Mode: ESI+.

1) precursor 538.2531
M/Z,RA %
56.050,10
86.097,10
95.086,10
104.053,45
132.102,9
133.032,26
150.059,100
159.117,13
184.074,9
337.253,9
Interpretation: Formula candidates: C20H44NO13S+, score 0.65. If C20H44NO13S+: main product ions: 159.117 C12H15+, 150.059 C5H12NO2S+, 133.032 C5H9O2S+, 95.086 C7H11+. Eluted at 238 s.

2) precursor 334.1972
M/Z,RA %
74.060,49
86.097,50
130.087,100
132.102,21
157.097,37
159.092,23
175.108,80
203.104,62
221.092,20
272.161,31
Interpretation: Tentatively Thr-Thr-Leu, CC(C)CC(NC(=O)C(NC(=O)C(N)C(C)O)C(C)O)C(=O)O or a related isomer (C14H27N3O6, [M+H]+). Eluted at 68 s.
Peak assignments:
74.060: C3H8NO+
86.097: C5H12N+
130.087: C6H12NO2+
132.102: C6H14NO2+
157.097: C7H13N2O2+
159.092: C10H11N2+
175.108: C7H15N2O3+
203.104: C8H15N2O4+
221.092: C11H13N2O3+
272.161: C12H22N3O4+
Possible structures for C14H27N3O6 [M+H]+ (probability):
Thr-Thr-Leu, CC(C)CC(NC(=O)C(NC(=O)C(N)C(C)O)C(C)O)C(=O)O 19%
Thr-Thr-Ile, CCC(C)C(NC(=O)C(NC(=O)C(N)C(C)O)C(C)O)C(=O)O 7%
none of these 74%

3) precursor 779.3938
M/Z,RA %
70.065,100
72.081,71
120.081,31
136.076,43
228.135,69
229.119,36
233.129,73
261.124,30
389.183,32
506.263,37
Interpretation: Fragments with one fitting formula: 136.076 C8H10NO+, 120.081 C8H10N+, 72.081 C4H10N+, 70.065 C4H8N+. Possible markers: 136.076 (tyrosine immonium), 120.081 (phenylalanine immonium), 70.065 (proline immonium). Eluted at 134 s.

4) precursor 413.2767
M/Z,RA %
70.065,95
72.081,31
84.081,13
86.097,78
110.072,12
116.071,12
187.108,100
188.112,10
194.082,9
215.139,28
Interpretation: Tentatively CCC(C)C(NC(=O)C(N)CC(C)C)C(=O)N1CCCC1C(=O)NC(C)C(=O)O or a related isomer (C20H36N4O5, [M+H]+). Likely class: Polypeptides. Eluted at 112 s.
Peak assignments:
70.065: C4H8N+
72.081: C4H10N+
84.081: C5H10N+
86.097: C5H12N+
110.072: C5H8N3+
116.071: C5H10NO2+
187.108: C8H15N2O3+
194.082: C10H12NO3+
215.139: C10H19N2O3+
Possible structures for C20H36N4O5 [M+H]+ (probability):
CCC(C)C(NC(=O)C(N)CC(C)C)C(=O)N1CCCC1C(=O)NC(C)C(=O)O 18%
CCC(C)C(N)C(=O)NC(C(=O)N1CCCC1C(=O)NC(C)C(=O)O)C(C)CC (in silico) 6%
none of these 76%

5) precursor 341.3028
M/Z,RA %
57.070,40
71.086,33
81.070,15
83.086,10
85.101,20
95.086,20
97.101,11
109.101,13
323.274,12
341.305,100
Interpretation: Best ion formula, uncertain: C21H41O3+. Eluted at 321 s.
Peak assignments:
57.070: C4H9+
71.086: C5H11+
81.070: C6H9+
83.086: C6H11+
85.101: C6H13+
95.086: C7H11+
97.101: C7H13+
109.101: C8H13+
341.305: precursor

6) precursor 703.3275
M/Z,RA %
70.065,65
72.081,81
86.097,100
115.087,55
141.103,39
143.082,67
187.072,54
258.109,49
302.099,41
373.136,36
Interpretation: Fragments with one fitting formula: 143.082 C6H11N2O2+, 141.103 C7H13N2O+, 115.087 C5H11N2O+, 86.097 C5H12N+, 72.081 C4H10N+, 70.065 C4H8N+. Possible markers: 86.097 (leucine or isoleucine immonium), 70.065 (proline immonium). Formula candidates: C36H51N2O10S+, score 0.10. Eluted at 112 s.

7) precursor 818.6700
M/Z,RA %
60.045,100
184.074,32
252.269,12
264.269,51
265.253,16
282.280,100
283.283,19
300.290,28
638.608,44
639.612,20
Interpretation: Mass differences fit C6H12O6 to 638.608. Fragments with one fitting formula: 60.045 C2H6NO+. Eluted at 415 s.

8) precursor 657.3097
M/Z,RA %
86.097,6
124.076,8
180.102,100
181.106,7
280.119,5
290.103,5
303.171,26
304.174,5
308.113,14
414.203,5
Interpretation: Fragments with one fitting formula: 124.076 C7H10NO+, 86.097 C5H12N+. Eluted at 217 s.

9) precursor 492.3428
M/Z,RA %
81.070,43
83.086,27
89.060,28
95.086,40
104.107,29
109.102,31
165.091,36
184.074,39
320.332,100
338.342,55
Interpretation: Fragments with one fitting formula: 109.102 C8H13+, 104.107 C5H14NO+, 95.086 C7H11+, 89.060 C4H9O2+, 83.086 C6H11+, 81.070 C6H9+. Possible markers: 104.107 (choline), 89.060 (polyethylene glycol unit). Eluted at 330 s.

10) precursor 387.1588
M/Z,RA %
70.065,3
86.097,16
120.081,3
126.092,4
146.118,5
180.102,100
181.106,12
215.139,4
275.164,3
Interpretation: Fragments with one fitting formula: 86.097 C5H12N+. Possible markers: 86.097 (leucine or isoleucine immonium). Formula candidates: C17H27N2O6S+, score 0.48. Eluted at 165 s.

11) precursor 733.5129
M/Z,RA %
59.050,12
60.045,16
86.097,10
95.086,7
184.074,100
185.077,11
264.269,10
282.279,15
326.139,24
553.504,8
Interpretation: Fragments with one fitting formula: 95.086 C7H11+, 86.097 C5H12N+, 60.045 C2H6NO+, 59.050 C3H7O+. Eluted at 362 s.

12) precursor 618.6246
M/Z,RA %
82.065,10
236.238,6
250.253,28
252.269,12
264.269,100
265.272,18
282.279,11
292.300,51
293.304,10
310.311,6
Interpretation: Fragments with one fitting formula: 82.065 C5H8N+. Eluted at 445 s.

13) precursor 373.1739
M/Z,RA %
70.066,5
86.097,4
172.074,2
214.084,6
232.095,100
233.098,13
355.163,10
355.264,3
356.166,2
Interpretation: Mass differences fit H2O to 355.163. Formula candidates: C18H26N2NaO5+, score 0.14. Eluted at 172 s.

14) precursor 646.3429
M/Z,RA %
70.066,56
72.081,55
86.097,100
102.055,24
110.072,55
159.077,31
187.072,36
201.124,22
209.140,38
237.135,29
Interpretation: Fragments with one fitting formula: 159.077 C6H11N2O3+, 102.055 C4H8NO2+, 86.097 C5H12N+, 72.081 C4H10N+, 70.066 C4H8N+. Possible markers: 86.097 (leucine or isoleucine immonium), 70.066 (proline immonium). Eluted at 111 s.

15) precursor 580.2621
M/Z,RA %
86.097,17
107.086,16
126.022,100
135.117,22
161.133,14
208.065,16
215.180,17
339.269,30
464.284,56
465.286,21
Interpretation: Likely formula C26H45NO9S2 ([M+H]+, ion C26H46NO9S2+). Eluted at 195 s.
Peak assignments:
86.097: C5H12N+
107.086: C8H11+
126.022: C2H8NO3S+
135.117: C10H15+
161.133: C12H17+
208.065: C7H14NO4S+
215.180: C16H23+
339.269: C24H35O+
Possible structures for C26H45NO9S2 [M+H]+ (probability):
taurodeoxycholic acid 3-sulfate, CC(CCC(=O)NCCS(=O)(=O)O)C1CCC2C3CCC4CC(OS(=O)(=O)O)CCC4(C)C3CC(O)C12C 10%
none of these 90%

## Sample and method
Organism: Mus musculus
Mass spectrometer: Q-Exactive
This injection: material: feces
Data set: assorted dataset
